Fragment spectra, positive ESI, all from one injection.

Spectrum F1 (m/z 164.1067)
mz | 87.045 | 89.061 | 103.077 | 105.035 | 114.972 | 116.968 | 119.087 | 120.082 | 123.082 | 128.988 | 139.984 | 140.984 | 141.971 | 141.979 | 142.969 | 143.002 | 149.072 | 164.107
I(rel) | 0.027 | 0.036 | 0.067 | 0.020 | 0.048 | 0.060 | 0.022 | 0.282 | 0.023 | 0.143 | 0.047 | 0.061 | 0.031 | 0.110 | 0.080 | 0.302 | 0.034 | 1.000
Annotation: Fragments with one fitting formula: 120.082 C8H10N+, 119.087 C9H11+, 103.077 C5H11O2+, 89.061 C4H9O2+. Commonly read as 120.082 (phenylalanine immonium), though other structures fit. RT = 0.6 min

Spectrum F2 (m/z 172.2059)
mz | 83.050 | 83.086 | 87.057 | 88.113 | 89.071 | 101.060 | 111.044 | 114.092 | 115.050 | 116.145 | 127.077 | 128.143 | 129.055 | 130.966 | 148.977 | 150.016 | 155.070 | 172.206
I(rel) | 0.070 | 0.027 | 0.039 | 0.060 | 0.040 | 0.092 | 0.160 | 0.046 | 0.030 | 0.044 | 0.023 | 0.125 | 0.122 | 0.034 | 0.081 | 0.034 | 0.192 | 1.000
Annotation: Tentative composition C11H26N+. A better scan would help confirm this. RT = 1.9 min

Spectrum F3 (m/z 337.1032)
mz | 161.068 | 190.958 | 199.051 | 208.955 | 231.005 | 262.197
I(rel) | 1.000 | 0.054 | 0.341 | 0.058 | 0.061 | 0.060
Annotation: Candidate ion formulas, none certain: C15H17N2O7+, score 0.36. RT = 2.2 min

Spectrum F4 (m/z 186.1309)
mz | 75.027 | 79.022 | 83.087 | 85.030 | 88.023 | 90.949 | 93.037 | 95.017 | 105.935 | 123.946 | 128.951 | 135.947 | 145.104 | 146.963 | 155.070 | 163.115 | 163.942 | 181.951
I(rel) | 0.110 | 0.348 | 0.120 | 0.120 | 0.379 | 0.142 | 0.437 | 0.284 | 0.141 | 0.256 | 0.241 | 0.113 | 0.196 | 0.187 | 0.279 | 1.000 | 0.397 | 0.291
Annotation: Tentative composition C10H20NS+. Much of the strong signal is not assigned to this ion. RT = 2.7 min

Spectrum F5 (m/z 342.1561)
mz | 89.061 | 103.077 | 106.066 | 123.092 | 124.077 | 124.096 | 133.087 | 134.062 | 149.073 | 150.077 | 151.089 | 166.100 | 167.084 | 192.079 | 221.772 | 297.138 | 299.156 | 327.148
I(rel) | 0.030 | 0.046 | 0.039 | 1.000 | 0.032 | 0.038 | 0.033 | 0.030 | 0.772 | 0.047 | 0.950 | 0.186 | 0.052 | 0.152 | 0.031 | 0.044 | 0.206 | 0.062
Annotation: Tentative composition C17H20N5O3+. RT = 2.8 min.
Fragment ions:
103.077: C5H11O2+
123.092: C7H11N2+
149.073: C8H9N2O+
151.089: C8H11N2O+
167.084: C8H11N2O2+
297.138: C16H17N4O2+ loss of CH3NO

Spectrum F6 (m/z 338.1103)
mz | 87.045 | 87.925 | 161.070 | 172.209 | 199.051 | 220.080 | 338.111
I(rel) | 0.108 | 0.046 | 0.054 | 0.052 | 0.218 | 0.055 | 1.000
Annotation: Fragments with one fitting formula: 87.045 C4H7O2+. RT = 2.8 min

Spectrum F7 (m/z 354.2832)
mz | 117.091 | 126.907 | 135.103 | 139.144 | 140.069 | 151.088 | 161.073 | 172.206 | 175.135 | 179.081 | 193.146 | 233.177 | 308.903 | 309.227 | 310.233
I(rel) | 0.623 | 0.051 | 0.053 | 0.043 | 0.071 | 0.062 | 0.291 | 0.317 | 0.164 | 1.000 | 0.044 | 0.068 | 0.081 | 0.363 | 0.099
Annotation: Mass differences fit C2H7N to 309.227. Fragments with one fitting formula: 172.206 C11H26N+. RT = 3.1 min

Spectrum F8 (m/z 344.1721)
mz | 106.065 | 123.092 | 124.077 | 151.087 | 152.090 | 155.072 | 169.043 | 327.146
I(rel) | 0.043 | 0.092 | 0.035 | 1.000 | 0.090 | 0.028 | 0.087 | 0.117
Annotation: Mass differences fit NH3 to 327.146. RT = 3.2 min

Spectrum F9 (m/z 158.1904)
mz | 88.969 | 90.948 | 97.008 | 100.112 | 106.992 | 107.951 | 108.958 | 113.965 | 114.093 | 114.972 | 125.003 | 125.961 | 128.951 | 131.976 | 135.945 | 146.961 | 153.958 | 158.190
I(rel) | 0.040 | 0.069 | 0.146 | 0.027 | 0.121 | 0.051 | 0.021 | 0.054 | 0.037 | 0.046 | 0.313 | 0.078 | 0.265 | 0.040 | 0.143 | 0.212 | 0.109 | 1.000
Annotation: Fragments with one fitting formula: 100.112 C6H14N+. RT = 3.2 min

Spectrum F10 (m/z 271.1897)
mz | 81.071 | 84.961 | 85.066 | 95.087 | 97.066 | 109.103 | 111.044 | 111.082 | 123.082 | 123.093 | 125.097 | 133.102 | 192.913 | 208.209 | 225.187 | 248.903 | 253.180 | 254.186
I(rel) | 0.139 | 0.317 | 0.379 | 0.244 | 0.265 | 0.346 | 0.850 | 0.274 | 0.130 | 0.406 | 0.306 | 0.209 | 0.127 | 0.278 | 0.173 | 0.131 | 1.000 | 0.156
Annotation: Likely formula C15H26O4 ([M+H]+, ion C15H27O4+). RT = 3.3 min.
Fragment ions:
81.071: C6H9+
85.066: C5H9O+
95.087: C7H11+
97.066: C6H9O+
109.103: C8H13+
111.044: C6H7O2+
111.082: C7H11O+
123.082: C8H11O+
125.097: C8H13O+
133.102: C10H13+
225.187: C14H25O2+ loss of CH2O2
253.180: C15H25O3+ loss of H2O

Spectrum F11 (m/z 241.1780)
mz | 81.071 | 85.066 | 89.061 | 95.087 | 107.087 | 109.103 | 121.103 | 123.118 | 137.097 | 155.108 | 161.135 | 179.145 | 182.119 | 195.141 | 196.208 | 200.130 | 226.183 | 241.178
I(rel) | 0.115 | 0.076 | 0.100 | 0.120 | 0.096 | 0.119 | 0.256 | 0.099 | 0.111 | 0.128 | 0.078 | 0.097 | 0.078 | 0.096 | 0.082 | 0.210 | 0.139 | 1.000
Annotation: Fragments with one fitting formula: 89.061 C4H9O2+. Commonly read as 89.061 (polyethylene glycol unit), though other structures fit. RT = 3.5 min

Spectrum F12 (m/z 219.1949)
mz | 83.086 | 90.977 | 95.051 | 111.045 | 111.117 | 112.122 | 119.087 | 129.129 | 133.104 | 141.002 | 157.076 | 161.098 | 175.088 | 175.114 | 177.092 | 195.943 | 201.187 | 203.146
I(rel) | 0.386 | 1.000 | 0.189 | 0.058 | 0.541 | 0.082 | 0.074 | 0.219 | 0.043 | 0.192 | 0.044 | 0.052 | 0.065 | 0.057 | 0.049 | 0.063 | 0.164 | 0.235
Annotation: Tentative composition C12H27O3+. RT = 3.5 min

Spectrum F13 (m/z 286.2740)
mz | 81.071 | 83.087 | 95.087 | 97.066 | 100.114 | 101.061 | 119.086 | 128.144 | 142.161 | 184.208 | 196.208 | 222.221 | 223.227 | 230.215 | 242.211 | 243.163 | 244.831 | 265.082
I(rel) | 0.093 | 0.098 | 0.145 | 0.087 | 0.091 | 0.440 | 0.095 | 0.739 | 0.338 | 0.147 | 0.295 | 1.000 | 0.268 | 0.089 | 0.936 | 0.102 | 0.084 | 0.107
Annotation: Candidate ion formulas, none certain: C17H36NO2+, score 0.72. If right, neutral C17H35NO2, [M+H]+. Under C17H36NO2+: assigned ions: 242.211 C14H28NO2+, 222.221 C15H28N+, 196.208 C13H26N+, 184.208 C12H26N+, 142.161 C9H20N+, 128.144 C8H18N+, 119.086 C9H11+, 101.061 C5H9O2+, 100.114 C6H14N+, 97.066 C6H9O+, 95.087 C7H11+, 83.087 C6H11+, 81.071 C6H9+. RT = 3.5 min

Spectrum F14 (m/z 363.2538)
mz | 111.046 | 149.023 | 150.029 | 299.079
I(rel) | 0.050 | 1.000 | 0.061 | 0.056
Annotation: Likely Diheptyl phthalate, CCCCCCCOC(=O)c1ccccc1C(=O)OCCCCCCC or a close isomer (C22H34O4, [M+H]+). Class: Benzene and substituted derivatives. RT = 3.5 min.
Fragment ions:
111.046: C6H7O2+
149.023: C8H5O3+
Candidates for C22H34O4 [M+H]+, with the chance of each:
Diheptyl phthalate, CCCCCCCOC(=O)c1ccccc1C(=O)OCCCCCCC (0.37)
Diisoheptyl phthalate, CC(C)CCCCOC(=O)c1ccccc1C(=O)OCCCCC(C)C (0.04)
not listed (0.59)

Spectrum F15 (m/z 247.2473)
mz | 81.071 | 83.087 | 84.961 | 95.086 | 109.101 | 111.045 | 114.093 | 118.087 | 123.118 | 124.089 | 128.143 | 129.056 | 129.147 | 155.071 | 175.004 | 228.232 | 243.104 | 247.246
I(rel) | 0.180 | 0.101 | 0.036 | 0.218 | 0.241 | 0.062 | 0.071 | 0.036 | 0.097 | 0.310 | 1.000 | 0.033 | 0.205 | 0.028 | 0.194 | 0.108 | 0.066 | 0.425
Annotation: Fragments with one fitting formula: 128.143 C8H18N+. Candidate ion formulas, none certain: C12H31N4O+, score 0.10. RT = 3.6 min

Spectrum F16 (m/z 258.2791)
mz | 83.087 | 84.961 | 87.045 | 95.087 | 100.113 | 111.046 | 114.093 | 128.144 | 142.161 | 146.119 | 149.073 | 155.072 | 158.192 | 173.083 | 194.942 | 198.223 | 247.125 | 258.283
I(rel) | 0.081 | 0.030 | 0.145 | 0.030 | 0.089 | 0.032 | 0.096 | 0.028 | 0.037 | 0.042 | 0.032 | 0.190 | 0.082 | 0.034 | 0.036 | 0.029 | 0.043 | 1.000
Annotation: Fragments with one fitting formula: 158.192 C10H24N+, 142.161 C9H20N+, 128.144 C8H18N+, 100.113 C6H14N+. RT = 3.6 min

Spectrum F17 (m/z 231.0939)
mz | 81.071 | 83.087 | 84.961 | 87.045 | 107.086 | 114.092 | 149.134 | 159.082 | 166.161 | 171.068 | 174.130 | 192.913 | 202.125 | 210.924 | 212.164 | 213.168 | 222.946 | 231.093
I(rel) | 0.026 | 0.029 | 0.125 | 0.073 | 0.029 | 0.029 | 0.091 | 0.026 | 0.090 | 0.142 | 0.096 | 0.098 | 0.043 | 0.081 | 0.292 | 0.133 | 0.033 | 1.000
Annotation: No confident match or formula. RT = 3.7 min

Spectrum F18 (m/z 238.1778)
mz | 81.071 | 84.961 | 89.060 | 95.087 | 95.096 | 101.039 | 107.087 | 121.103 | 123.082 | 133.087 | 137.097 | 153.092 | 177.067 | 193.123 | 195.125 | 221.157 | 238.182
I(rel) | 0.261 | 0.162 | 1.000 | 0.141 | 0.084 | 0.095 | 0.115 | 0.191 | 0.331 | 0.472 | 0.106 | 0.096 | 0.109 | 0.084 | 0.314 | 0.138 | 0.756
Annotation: Fragments with one fitting formula: 89.060 C4H9O2+. Commonly read as 89.060 (polyethylene glycol unit), though other structures fit. RT = 3.7 min

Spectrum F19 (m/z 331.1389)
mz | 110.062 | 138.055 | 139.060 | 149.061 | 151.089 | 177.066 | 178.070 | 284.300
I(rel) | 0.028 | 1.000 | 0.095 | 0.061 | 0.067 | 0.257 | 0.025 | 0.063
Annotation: Tentative composition C16H19N4O4+. This ion alone may not settle the call. RT = 3.8 min.
Fragment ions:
138.055: C7H8NO2+
149.061: C9H9O2+
151.089: C8H11N2O+
177.066: C9H9N2O2+

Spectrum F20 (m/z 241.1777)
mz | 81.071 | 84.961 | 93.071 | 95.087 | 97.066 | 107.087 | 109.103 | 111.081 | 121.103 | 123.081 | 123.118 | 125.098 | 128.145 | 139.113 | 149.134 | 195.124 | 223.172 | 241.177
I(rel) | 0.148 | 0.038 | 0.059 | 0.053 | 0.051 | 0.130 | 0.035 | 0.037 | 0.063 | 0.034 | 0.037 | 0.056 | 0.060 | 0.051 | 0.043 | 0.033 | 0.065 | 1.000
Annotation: Unknown. RT = 3.8 min

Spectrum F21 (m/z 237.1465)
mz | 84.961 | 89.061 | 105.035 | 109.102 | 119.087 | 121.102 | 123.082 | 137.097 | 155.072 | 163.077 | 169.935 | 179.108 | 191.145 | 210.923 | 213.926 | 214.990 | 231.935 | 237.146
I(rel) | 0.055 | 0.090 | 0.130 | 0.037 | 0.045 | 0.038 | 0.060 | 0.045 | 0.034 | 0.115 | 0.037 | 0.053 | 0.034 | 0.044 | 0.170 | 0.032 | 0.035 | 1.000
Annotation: Tentative composition C12H22NaO3+. The call may need more than this one scan. RT = 3.8 min

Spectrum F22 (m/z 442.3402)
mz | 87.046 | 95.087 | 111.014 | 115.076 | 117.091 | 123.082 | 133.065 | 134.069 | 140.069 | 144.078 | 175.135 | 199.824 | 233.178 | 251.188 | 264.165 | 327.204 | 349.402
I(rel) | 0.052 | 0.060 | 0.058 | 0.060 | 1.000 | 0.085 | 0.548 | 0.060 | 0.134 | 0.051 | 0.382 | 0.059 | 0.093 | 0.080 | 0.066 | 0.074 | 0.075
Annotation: Tentative composition C21H48NO8+. RT = 3.9 min.
Fragment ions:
87.046: C4H7O2+
95.087: C7H11+
115.076: C6H11O2+
117.091: C6H13O2+
123.082: C8H11O+
133.065: C9H9O+
251.188: C12H27O5+
327.204: C14H31O8+

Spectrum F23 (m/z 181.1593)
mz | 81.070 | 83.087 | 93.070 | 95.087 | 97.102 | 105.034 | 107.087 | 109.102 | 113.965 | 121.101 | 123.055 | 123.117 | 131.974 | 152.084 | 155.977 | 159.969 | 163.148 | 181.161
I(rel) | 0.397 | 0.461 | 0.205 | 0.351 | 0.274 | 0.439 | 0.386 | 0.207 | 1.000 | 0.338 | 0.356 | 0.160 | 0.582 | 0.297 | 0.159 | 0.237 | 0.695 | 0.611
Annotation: Fragments with one fitting formula: 109.102 C8H13+, 107.087 C8H11+, 97.102 C7H13+, 95.087 C7H11+, 93.070 C7H9+, 83.087 C6H11+, 81.070 C6H9+. RT = 4.4 min

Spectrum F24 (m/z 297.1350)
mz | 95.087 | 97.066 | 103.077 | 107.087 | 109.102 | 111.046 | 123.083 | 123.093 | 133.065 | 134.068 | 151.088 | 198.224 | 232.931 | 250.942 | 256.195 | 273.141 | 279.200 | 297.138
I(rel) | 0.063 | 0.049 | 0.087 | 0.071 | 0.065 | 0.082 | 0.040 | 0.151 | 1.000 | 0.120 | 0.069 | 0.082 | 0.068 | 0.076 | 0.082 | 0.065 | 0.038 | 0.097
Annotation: Likely formula C15H20O6 ([M+H]+, ion C15H21O6+). RT = 4.4 min.
Fragment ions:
95.087: C7H11+
97.066: C6H9O+
103.077: C5H11O2+
107.087: C8H11+
109.102: C8H13+
111.046: C6H7O2+
133.065: C9H9O+
297.138: precursor

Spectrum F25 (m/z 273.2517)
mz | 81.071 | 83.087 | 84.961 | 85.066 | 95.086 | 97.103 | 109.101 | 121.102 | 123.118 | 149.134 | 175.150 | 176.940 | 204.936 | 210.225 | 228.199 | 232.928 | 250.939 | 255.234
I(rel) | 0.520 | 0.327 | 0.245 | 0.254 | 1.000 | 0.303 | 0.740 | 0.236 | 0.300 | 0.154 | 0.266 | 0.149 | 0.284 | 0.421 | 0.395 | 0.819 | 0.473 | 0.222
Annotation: Unknown. RT = 4.5 min

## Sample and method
Sample origin: Homo sapiens
Acquired on: Q Exactive
Preparation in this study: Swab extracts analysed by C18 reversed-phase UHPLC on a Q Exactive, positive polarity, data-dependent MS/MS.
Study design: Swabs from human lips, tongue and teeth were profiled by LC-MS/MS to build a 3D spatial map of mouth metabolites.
Material: mouth swab
Method: C18 RP-UHPLC, Q Exactive, positive mode
Study: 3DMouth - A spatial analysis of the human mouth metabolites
